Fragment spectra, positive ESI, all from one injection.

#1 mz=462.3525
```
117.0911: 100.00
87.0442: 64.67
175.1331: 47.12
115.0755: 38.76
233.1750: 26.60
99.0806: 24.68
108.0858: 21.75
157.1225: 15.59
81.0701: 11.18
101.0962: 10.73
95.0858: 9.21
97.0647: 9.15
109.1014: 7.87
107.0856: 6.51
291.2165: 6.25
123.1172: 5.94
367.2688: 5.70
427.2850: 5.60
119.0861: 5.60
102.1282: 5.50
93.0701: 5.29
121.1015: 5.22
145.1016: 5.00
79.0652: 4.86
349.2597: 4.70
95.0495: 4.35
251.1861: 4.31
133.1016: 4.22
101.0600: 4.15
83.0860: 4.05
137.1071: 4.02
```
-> Small ions: 157.1225 C9H17O2+, 145.1016 C11H13+, 123.1172 C9H15+, 121.1015 C9H13+, 119.0861 C9H11+, 117.0911 C6H13O2+, 115.0755 C6H11O2+, 109.1014 C8H13+, 107.0856 C8H11+, 102.1282 C6H16N+, 101.0962 C6H13O+, 99.0806 C6H11O+, 97.0647 C6H9O+, 95.0858 C7H11+, 93.0701 C7H9+, 87.0442 C4H7O2+, 81.0701 C6H9+. No formula scored well. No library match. It comes off at 638 s.

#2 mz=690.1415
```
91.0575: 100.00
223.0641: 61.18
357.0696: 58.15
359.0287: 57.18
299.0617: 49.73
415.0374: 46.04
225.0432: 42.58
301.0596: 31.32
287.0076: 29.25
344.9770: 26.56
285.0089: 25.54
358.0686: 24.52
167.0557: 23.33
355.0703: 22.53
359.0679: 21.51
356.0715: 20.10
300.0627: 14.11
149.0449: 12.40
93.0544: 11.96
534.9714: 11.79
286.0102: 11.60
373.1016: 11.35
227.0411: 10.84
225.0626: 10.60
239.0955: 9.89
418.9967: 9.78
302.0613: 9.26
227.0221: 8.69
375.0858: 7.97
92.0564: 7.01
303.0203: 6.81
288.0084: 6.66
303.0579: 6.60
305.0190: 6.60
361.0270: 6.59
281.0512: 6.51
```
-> Reads as siloxane background ion. Confidence 0.95. It comes off at 682 s.

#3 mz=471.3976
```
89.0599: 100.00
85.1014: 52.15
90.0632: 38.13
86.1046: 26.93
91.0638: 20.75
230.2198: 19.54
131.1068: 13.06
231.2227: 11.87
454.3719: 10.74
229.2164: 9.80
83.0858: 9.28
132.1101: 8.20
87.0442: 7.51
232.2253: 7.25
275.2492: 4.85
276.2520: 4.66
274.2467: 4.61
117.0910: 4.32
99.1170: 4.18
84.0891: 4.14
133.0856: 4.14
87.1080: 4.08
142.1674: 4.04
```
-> Losses from the precursor: NH3 to 454.3719. Small ions: 131.1068 C7H15O2+, 89.0599 C4H9O2+, 87.0442 C4H7O2+, 85.1014 C6H13+, 83.0858 C6H11+. No formula scored well. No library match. It comes off at 651 s.

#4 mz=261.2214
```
261.2227: 100.00 C18H29O+ (precursor)
243.2120: 43.82
121.1013: 39.23 C9H13+
107.0856: 38.92 C8H11+
93.0700: 36.16 C7H9+
81.0701: 34.72 C6H9+
135.1170: 31.25 C10H15+
95.0856: 30.71 C7H11+
243.1752: 28.47
145.1013: 27.59 C11H13+
159.1171: 26.15 C12H15+
149.1327: 25.22 C11H17+
173.1329: 23.17 C13H17+ (C5H12O lost)
79.0545: 21.36 C6H7+
163.1484: 20.43 C12H19+ (C6H10O lost)
109.1013: 20.31 C8H13+
119.0856: 20.07 C9H11+
131.0858: 19.93 C10H11+
133.1013: 19.20 C10H13+
105.0701: 17.25 C8H9+
147.1169: 16.87 C11H15+
161.1327: 15.75 C12H17+
143.1069: 15.64
201.1642: 14.10 C15H21+ (C3H8O lost)
187.1482: 13.93 C14H19+ (C4H10O lost)
215.1798: 11.15 C16H23+ (C2H6O lost)
91.0544: 10.97 C7H7+
123.1169: 9.60 C9H15+
201.1275: 9.09
187.1120: 8.75
177.1637: 8.64 C13H21+ (C5H8O lost)
175.1484: 8.51 C13H19+ (C5H10O lost)
123.0805: 8.02 C8H11O+
173.0969: 7.40
135.0806: 7.20 C9H11O+
149.0236: 7.08
```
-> Composition C18H29O+; not identified further. Confidence 1.00. It comes off at 624 s.

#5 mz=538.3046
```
315.1806: 100.00 C16H27O6+
441.3213: 72.36 C25H45O6+ (H3NO3S lost)
121.0649: 58.74 C8H9O+
89.0599: 56.84 C4H9O2+
133.0861: 48.00 C6H13O3+
165.0913: 40.19 C10H13O2+
301.0598: 35.79 C9H17O9S+
299.0608: 25.44
283.2830: 18.01
291.2319: 16.09 C19H31O2+
209.1173: 15.36 C12H17O3+
247.2054: 14.15 C17H27O+
300.0626: 13.53
167.0554: 13.02 C5H11O6+
85.1014: 11.61 C6H13+
282.2794: 11.12 C18H36NO+
458.3494: 8.39 C25H48NO6+ (SO3 lost)
177.1126: 8.14 C8H17O4+
149.0449: 7.54 C5H9O5+
281.2954: 7.06
346.9753: 6.73
91.0577: 6.70 C4H11S+
227.1278: 5.98 C12H19O4+
93.0699: 5.70 C7H9+
505.1070: 5.04
147.0810: 5.02 C10H11O+
417.0357: 4.88
87.0442: 4.10 C4H7O2+
```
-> [M+NH4]+ of C25H44O9S; a weak lead is CCCCCCCCCc1ccc(OCCOCCOCCOCCOCCOS(=O)(=O)O)cc1 or something close to it. Confidence 0.51. It comes off at 773 s.
Candidates for C25H44O9S [M+NH4]+, with the chance of each: CCCCCCCCCc1ccc(OCCOCCOCCOCCOCCOS(=O)(=O)O)cc1 (29%); CCCCCCC(C)(C)c1ccc(OCCOCCOCCOCCOCCOS(=O)(=O)O)cc1 (in silico) (9%); something else (62%)

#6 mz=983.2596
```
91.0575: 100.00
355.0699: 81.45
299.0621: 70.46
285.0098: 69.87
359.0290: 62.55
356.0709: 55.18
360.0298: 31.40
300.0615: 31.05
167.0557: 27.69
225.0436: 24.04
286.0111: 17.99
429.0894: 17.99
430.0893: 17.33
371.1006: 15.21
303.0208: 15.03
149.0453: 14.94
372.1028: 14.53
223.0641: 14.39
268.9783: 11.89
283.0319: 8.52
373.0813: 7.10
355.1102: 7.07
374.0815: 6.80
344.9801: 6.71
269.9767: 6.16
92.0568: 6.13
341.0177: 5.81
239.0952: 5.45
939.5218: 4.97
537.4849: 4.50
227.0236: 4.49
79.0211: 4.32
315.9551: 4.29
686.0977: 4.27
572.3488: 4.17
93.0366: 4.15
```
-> Reads as siloxane background ion. Confidence 0.95. It comes off at 734 s.

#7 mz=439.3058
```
109.1013: 100.00 C8H13+
95.0493: 38.65 C6H7O+
95.0857: 37.50 C7H11+
149.0234: 35.47 C8H5O3+
81.0702: 31.52 C6H9+
379.1740: 31.37
169.0861: 29.00 C9H13O3+
93.0700: 27.54 C7H9+
133.1012: 26.81 C10H13+
107.0856: 26.32 C8H11+
109.0649: 25.73 C7H9O+
159.1171: 22.90 C12H15+
121.1014: 22.75 C9H13+
127.1121: 22.44 C8H15O+
123.1169: 21.36 C9H15+
145.1014: 21.04 C11H13+
119.0857: 19.65 C9H11+
105.0701: 18.20 C8H9+
135.1171: 17.87 C10H15+
137.0598: 17.57 C8H9O2+
123.0807: 16.60 C8H11O+
151.1120: 16.27 C10H15O+
193.1586: 15.22 C13H21O+
135.0807: 14.56 C9H11O+
83.0857: 14.54 C6H11+
79.0545: 14.07 C6H7+
161.1328: 13.68 C12H17+
85.0650: 13.48 C5H9O+
83.0494: 13.31 C5H7O+
147.1171: 13.24 C11H15+
111.0806: 12.94 C7H11O+
97.0648: 12.66 C6H9O+
91.0543: 12.43 C7H7+
131.0854: 12.17 C10H11+
183.1170: 12.12 C14H15+
173.1321: 12.05 C13H17+
```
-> Likely formula C25H42O6 ([M+H]+, ion C25H43O6+). Confidence 0.89. It comes off at 623 s.

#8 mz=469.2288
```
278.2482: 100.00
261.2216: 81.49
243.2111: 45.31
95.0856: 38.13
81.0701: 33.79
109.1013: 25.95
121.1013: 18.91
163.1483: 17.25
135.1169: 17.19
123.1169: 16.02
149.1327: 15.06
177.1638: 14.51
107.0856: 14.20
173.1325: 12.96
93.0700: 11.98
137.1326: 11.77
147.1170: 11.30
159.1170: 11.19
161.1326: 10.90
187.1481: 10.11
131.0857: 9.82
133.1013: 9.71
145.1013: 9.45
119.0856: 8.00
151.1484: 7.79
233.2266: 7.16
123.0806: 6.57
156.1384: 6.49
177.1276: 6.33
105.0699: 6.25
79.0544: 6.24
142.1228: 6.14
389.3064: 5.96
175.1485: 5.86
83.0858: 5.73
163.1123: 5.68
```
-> Small ions: 173.1325 C13H17+, 163.1483 C12H19+, 163.1123 C11H15O+, 161.1326 C12H17+, 159.1170 C12H15+, 156.1384 C9H18NO+, 151.1484 C11H19+, 149.1327 C11H17+, 147.1170 C11H15+, 145.1013 C11H13+, 142.1228 C8H16NO+, 137.1326 C10H17+, 135.1169 C10H15+, 133.1013 C10H13+, 131.0857 C10H11+, 123.1169 C9H15+, 123.0806 C8H11O+, 121.1013 C9H13+, 119.0856 C9H11+, 109.1013 C8H13+, 107.0856 C8H11+, 105.0699 C8H9+, 95.0856 C7H11+, 93.0700 C7H9+, 83.0858 C6H11+, 81.0701 C6H9+, 79.0544 C6H7+. No formula scored well. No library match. It comes off at 623 s.

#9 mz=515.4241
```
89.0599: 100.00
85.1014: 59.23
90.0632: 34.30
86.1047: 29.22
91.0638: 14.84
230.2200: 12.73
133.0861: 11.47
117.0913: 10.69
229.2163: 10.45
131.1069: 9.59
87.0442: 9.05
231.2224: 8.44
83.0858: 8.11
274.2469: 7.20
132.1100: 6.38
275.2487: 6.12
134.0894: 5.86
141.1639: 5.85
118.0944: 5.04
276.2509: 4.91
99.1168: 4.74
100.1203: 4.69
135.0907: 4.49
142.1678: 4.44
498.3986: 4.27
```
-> Small ions: 141.1639 C10H21+, 133.0861 C6H13O3+, 131.1069 C7H15O2+, 117.0913 C6H13O2+, 89.0599 C4H9O2+, 87.0442 C4H7O2+, 85.1014 C6H13+, 83.0858 C6H11+. No formula scored well. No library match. It comes off at 649 s.

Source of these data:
Source given for the study: environmental samples
Acquired on: Q Exactive
Study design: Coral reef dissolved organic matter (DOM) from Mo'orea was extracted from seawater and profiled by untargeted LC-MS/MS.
Material: seawater DOM (PPL extract)
Method: Q Exactive LC-MS/MS, PPL extract
Setting: coral reef, Mo'orea
Study: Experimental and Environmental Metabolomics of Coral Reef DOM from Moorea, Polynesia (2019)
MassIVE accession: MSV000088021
